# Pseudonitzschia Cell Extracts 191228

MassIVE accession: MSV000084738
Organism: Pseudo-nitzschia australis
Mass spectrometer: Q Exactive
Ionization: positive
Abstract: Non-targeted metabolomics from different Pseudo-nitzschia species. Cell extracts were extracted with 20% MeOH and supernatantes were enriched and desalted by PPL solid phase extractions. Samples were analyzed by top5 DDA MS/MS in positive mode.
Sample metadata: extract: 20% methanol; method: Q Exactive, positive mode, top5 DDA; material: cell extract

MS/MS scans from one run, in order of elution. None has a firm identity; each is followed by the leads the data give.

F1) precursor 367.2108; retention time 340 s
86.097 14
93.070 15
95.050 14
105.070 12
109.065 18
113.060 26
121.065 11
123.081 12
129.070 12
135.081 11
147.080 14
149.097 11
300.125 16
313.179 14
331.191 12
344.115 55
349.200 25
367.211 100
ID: Mass differences fit H2O to 349.200, 2 H2O to 331.191, 3 H2O to 313.179. Fragments with one fitting formula: 149.097 C10H13O+, 135.081 C9H11O+, 129.070 C10H9+, 123.081 C8H11O+, 121.065 C8H9O+, 113.060 C6H9O2+, 109.065 C7H9O+, 105.070 C8H9+, 95.050 C6H7O+, 93.070 C7H9+, 86.097 C5H12N+.

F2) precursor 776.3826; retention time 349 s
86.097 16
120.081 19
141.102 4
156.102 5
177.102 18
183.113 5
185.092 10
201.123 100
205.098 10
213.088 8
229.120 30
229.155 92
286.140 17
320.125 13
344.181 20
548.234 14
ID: Fragments with one fitting formula: 156.102 C8H14NO2+, 120.081 C8H10N+, 86.097 C5H12N+.

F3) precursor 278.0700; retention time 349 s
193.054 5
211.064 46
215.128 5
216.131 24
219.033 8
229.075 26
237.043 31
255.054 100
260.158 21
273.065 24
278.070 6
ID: Reads as metal adduct ion. Confidence 0.68.

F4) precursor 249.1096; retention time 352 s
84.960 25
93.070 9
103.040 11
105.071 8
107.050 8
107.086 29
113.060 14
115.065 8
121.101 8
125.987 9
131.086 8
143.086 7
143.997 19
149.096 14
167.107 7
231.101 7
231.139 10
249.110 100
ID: Best ion formula, uncertain: C12H18NaO4+. The call may need more than this one scan. Confidence 0.78.
Peaks: 249.110 C12H18NaO4+ (precursor); 167.107 C10H15O2+; 149.096 C10H13O+; 143.086 C11H11+; 131.086 C10H11+; 121.101 C9H13+; 113.060 C6H9O2+; 107.086 C8H11+; 107.050 C7H7O+; 105.071 C8H9+; 103.040 C4H7O3+; 93.070 C7H9+

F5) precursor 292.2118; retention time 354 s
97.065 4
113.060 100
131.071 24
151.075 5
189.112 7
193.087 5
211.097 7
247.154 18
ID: Ion C14H30NO5+, likely [M+NH4]+ of C14H26O5; structure open. Confidence 0.87.
Peaks: 247.154 C12H23O5+; 189.112 C9H17O4+; 151.075 C9H11O2+; 131.071 C6H11O3+; 113.060 C6H9O2+; 97.065 C6H9O+

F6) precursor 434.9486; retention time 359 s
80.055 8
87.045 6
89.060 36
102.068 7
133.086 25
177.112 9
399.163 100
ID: Fragments with one fitting formula: 133.086 C6H13O3+, 89.060 C4H9O2+, 87.045 C4H7O2+.

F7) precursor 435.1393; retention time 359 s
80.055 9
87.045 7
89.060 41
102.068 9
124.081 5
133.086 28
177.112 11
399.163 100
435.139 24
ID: Mass differences fit HCl to 399.163. Fragments with one fitting formula: 133.086 C6H13O3+, 89.060 C4H9O2+, 87.045 C4H7O2+.

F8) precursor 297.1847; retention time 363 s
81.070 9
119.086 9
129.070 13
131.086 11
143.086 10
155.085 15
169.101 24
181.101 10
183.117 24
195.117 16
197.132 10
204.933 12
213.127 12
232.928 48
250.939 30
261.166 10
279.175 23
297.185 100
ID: Best ion formula, uncertain: C20H25O2+. Confidence 0.87.
Peaks: 297.185 C20H25O2+ (precursor); 279.175 C20H23O+; 213.127 C15H17O+; 197.132 C15H17+; 195.117 C15H15+; 183.117 C14H15+; 181.101 C14H13+; 169.101 C13H13+; 155.085 C12H11+; 143.086 C11H11+; 131.086 C10H11+; 129.070 C10H9+; 119.086 C9H11+; 81.070 C6H9+

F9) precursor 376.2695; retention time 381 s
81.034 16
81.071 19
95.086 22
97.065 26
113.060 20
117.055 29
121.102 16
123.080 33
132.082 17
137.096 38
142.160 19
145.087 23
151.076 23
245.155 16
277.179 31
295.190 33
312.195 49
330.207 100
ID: Best ion formula, uncertain: C19H38NO6+. Confidence 0.58.
Peaks: 295.190 C17H27O4+; 245.155 C16H21O2+; 151.076 C9H11O2+; 145.087 C7H13O3+; 142.160 C9H20N+; 137.096 C9H13O+; 132.082 C9H10N+; 123.080 C8H11O+; 121.102 C9H13+; 117.055 C5H9O3+; 113.060 C6H9O2+; 97.065 C6H9O+; 95.086 C7H11+; 81.071 C6H9+; 81.034 C5H5O+

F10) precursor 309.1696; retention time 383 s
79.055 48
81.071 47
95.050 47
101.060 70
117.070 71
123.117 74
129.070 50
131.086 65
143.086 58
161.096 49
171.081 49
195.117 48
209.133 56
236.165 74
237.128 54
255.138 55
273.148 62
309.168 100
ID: Composition C17H25O5+; not identified further. Confidence 0.97.
Peaks: 309.168 C17H25O5+ (precursor); 273.148 C17H21O3+; 255.138 C17H19O2+; 237.128 C17H17O+; 209.133 C16H17+; 195.117 C15H15+; 161.096 C11H13O+; 143.086 C11H11+; 131.086 C10H11+; 129.070 C10H9+; 123.117 C9H15+; 117.070 C9H9+; 101.060 C5H9O2+; 95.050 C6H7O+; 81.071 C6H9+; 79.055 C6H7+

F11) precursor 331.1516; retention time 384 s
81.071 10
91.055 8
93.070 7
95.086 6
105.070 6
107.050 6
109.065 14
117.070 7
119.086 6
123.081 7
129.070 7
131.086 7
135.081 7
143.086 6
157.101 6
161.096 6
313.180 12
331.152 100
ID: Best ion formula, uncertain: C17H24NaO5+. Confidence 0.81.
Peaks: 331.152 C17H24NaO5+ (precursor); 161.096 C11H13O+; 157.101 C12H13+; 143.086 C11H11+; 135.081 C9H11O+; 131.086 C10H11+; 129.070 C10H9+; 123.081 C8H11O+; 119.086 C9H11+; 117.070 C9H9+; 109.065 C7H9O+; 107.050 C7H7O+; 105.070 C8H9+; 95.086 C7H11+; 93.070 C7H9+; 91.055 C7H7+; 81.071 C6H9+

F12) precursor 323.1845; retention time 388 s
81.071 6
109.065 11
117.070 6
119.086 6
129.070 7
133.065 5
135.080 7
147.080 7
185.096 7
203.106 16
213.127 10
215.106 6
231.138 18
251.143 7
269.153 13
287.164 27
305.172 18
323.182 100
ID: Mass differences fit 2 H2O to 287.164, 3 H2O to 269.153. Fragments with one fitting formula: 129.070 C10H9+, 119.086 C9H11+, 117.070 C9H9+, 109.065 C7H9O+.

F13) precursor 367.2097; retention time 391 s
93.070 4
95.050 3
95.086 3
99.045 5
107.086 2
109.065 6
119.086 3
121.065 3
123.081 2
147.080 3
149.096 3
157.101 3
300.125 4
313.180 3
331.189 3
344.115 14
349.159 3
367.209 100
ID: Mass differences fit 2 H2O to 331.189, 3 H2O to 313.180. Fragments with one fitting formula: 157.101 C12H13+, 149.096 C10H13O+, 147.080 C10H11O+, 123.081 C8H11O+, 121.065 C8H9O+, 119.086 C9H11+, 109.065 C7H9O+, 107.086 C8H11+, 99.045 C5H7O2+, 95.086 C7H11+, 95.050 C6H7O+, 93.070 C7H9+.

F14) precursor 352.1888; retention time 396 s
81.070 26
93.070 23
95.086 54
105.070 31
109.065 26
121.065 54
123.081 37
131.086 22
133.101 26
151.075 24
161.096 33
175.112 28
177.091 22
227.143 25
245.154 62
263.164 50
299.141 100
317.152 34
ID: Mass differences fit H2O + NH3 to 317.152. Fragments with one fitting formula: 161.096 C11H13O+, 133.101 C10H13+, 131.086 C10H11+, 123.081 C8H11O+, 121.065 C8H9O+, 109.065 C7H9O+, 105.070 C8H9+, 95.086 C7H11+, 93.070 C7H9+, 81.070 C6H9+.

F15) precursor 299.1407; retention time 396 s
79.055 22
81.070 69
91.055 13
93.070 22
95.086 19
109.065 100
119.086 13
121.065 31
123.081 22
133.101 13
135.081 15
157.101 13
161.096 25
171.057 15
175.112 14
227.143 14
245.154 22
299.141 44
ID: Formula candidates: C15H24O4P+ (87% of fragment height); C16H24ClO3+ (100% of fragment height); C20H20NaO+ (87% of fragment height). Top candidate: [M+H]+ of C15H23O4P. If C15H24O4P+: peaks explained: 175.112 C12H15O+, 161.096 C11H13O+, 157.101 C12H13+, 135.081 C9H11O+, 133.101 C10H13+, 123.081 C8H11O+, 121.065 C8H9O+, 119.086 C9H11+, 109.065 C7H9O+, 95.086 C7H11+, 93.070 C7H9+, 91.055 C7H7+, 81.070 C6H9+, 79.055 C6H7+.

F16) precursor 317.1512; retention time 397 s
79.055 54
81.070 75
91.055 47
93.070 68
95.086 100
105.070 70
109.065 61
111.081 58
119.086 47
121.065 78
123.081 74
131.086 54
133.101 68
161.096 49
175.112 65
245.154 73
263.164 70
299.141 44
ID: Mass differences fit H2O to 299.141. Fragments with one fitting formula: 133.101 C10H13+, 131.086 C10H11+, 123.081 C8H11O+, 121.065 C8H9O+, 119.086 C9H11+, 111.081 C7H11O+, 109.065 C7H9O+, 105.070 C8H9+, 95.086 C7H11+, 93.070 C7H9+, 91.055 C7H7+, 81.070 C6H9+, 79.055 C6H7+. Formula candidates: C20H22NaO2+ (90% of fragment height). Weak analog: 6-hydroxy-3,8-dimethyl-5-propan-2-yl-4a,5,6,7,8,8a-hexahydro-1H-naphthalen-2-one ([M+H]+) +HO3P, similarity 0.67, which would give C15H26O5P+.

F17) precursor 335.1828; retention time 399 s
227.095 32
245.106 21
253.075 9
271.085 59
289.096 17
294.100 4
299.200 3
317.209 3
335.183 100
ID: Best ion formula, uncertain: C17H28NaO5+. Another ion of the same compound would help confirm this. Much of the strong signal is not assigned to this ion.

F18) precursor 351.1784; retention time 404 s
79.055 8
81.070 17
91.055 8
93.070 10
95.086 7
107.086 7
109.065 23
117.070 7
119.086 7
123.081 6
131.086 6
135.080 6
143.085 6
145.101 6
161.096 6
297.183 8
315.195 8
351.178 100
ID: Fragments with one fitting formula: 145.101 C11H13+, 135.080 C9H11O+, 131.086 C10H11+, 123.081 C8H11O+, 119.086 C9H11+, 117.070 C9H9+, 109.065 C7H9O+, 107.086 C8H11+, 95.086 C7H11+, 93.070 C7H9+, 91.055 C7H7+, 81.070 C6H9+, 79.055 C6H7+.

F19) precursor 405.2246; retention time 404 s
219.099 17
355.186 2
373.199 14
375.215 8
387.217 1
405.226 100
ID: Ion C21H34NaO6+, likely [M+Na]+ of C21H34O6; structure open. Confidence 0.87.
Peaks: 405.226 C21H34NaO6+ (precursor); 375.215 C20H32NaO5+; 373.199 C20H30NaO5+; 219.099 C11H16NaO3+

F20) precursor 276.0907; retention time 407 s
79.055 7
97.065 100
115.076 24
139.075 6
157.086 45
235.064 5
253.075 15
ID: Fragments with one fitting formula: 157.086 C8H13O3+, 115.076 C6H11O2+, 97.065 C6H9O+. Formula candidates: C11H18NO5S+ (73% of fragment height).

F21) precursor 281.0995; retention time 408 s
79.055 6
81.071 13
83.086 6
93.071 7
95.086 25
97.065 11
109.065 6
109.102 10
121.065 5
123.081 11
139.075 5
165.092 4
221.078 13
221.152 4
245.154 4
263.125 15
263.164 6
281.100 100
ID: Best ion formula, uncertain: C12H18NaO6+. Confidence 0.88.
Peaks: 281.100 C12H18NaO6+ (precursor); 221.078 C10H14NaO4+; 165.092 C10H13O2+; 139.075 C8H11O2+; 123.081 C8H11O+; 121.065 C8H9O+; 109.102 C8H13+; 109.065 C7H9O+; 97.065 C6H9O+; 95.086 C7H11+; 93.071 C7H9+; 83.086 C6H11+; 81.071 C6H9+; 79.055 C6H7+

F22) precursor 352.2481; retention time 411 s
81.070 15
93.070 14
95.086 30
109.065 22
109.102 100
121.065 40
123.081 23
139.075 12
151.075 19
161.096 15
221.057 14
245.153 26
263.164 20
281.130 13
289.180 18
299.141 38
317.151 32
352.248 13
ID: Fragments with one fitting formula: 161.096 C11H13O+, 123.081 C8H11O+, 121.065 C8H9O+, 109.102 C8H13+, 109.065 C7H9O+, 95.086 C7H11+, 93.070 C7H9+, 81.070 C6H9+.

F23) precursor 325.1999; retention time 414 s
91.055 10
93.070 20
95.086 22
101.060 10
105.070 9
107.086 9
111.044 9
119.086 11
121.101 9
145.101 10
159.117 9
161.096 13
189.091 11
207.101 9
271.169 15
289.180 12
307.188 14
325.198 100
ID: Mass differences fit 2 H2O to 289.180, 3 H2O to 271.169. Fragments with one fitting formula: 161.096 C11H13O+, 159.117 C12H15+, 145.101 C11H13+, 121.101 C9H13+, 119.086 C9H11+, 111.044 C6H7O2+, 107.086 C8H11+, 105.070 C8H9+, 101.060 C5H9O2+, 95.086 C7H11+, 93.070 C7H9+, 91.055 C7H7+.

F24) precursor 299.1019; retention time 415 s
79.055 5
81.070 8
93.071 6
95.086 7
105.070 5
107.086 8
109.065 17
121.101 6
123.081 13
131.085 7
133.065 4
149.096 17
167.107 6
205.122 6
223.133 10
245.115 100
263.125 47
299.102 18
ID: Mass differences fit HCl to 263.125. Fragments with one fitting formula: 149.096 C10H13O+, 131.085 C10H11+, 123.081 C8H11O+, 121.101 C9H13+, 109.065 C7H9O+, 107.086 C8H11+, 95.086 C7H11+, 81.070 C6H9+, 79.055 C6H7+.

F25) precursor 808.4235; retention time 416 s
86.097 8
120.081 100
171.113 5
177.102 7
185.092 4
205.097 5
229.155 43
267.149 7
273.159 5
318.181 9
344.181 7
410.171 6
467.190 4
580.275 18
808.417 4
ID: Fragments with one fitting formula: 120.081 C8H10N+, 86.097 C5H12N+.
